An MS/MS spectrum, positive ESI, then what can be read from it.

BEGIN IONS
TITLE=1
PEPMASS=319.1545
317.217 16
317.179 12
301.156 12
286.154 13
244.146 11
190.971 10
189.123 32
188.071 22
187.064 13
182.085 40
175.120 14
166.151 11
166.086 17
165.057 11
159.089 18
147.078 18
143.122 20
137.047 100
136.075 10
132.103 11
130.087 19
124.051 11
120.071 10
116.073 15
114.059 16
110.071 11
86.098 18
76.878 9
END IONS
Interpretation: Precursor loses C6H8O6 to 143.122. By mass alone: 132.103 C6H14NO2+, 130.087 C6H12NO2+, 124.051 C5H6N3O+, 110.071 C5H8N3+. Formula: undetermined. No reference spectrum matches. Eluted at 0.5 min.

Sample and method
Species: Mus musculus
Mass spectrometer: maXis
Study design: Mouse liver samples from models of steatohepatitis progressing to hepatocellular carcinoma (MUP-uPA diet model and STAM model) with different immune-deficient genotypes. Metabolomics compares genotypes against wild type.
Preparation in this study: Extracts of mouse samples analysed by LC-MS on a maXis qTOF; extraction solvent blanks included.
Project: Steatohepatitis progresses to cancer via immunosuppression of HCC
